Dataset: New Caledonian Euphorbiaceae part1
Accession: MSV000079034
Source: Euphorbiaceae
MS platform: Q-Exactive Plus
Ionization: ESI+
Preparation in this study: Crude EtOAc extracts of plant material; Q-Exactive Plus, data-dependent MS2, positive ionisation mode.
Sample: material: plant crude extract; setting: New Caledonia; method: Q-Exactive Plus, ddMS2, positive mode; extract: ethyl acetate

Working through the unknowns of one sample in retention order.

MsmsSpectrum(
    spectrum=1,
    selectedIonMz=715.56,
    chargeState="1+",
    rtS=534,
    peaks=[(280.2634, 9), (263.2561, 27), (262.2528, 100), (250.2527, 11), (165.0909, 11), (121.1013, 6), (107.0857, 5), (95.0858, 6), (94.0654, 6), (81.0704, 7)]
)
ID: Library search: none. Formula: undetermined. Small ions: 107.0857 C8H11+, 95.0858 C7H11+, 94.0654 C6H8N+, 81.0704 C6H9+.

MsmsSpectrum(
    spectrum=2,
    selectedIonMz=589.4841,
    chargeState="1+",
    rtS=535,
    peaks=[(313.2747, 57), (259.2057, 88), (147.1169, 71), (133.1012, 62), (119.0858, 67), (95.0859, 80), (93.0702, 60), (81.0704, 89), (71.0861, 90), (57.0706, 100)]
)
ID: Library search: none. Formula: undetermined. Small ions: 147.1169 C11H15+, 119.0858 C9H11+, 95.0859 C7H11+, 93.0702 C7H9+, 81.0704 C6H9+, 71.0861 C5H11+.

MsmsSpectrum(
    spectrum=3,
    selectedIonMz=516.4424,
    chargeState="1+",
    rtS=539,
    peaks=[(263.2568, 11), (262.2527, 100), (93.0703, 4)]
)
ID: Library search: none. Formula: undetermined.

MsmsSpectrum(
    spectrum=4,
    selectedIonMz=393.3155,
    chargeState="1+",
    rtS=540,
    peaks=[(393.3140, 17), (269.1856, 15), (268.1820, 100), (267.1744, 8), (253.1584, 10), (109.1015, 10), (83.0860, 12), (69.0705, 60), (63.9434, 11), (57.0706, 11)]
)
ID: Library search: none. Formula: undetermined. Small ions: 109.1015 C8H13+, 83.0860 C6H11+, 69.0705 C5H9+.

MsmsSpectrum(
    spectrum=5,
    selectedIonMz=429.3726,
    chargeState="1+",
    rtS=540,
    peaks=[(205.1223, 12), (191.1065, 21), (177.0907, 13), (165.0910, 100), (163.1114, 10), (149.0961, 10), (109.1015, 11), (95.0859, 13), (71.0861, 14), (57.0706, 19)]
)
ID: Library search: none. Formula: undetermined. Small ions: 149.0961 C10H13O+, 109.1015 C8H13+, 95.0859 C7H11+, 71.0861 C5H11+.

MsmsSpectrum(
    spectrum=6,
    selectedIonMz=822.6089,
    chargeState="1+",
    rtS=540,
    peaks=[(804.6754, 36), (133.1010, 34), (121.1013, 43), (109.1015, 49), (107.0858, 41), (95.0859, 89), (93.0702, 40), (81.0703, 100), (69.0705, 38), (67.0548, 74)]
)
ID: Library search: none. Formula: undetermined. Small ions: 109.1015 C8H13+, 107.0858 C8H11+, 95.0859 C7H11+, 93.0702 C7H9+, 81.0703 C6H9+, 67.0548 C5H7+.

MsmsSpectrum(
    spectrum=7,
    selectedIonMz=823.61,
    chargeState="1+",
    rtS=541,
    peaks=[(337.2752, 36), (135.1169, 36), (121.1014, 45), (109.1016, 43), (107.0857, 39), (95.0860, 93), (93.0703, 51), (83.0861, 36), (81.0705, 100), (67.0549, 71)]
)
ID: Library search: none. Formula: undetermined. Small ions: 109.1016 C8H13+, 107.0857 C8H11+, 95.0860 C7H11+, 93.0703 C7H9+, 83.0861 C6H11+, 81.0705 C6H9+, 67.0549 C5H7+.

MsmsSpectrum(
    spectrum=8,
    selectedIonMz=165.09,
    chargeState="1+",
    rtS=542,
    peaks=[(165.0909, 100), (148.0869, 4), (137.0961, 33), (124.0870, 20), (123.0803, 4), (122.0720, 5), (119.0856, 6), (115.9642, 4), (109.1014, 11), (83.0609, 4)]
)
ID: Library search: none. Formula: undetermined. Small ions: 148.0869 C8H10N3+, 137.0961 C9H13O+, 124.0870 C6H10N3+, 123.0803 C8H11O+, 119.0856 C9H11+, 109.1014 C8H13+.
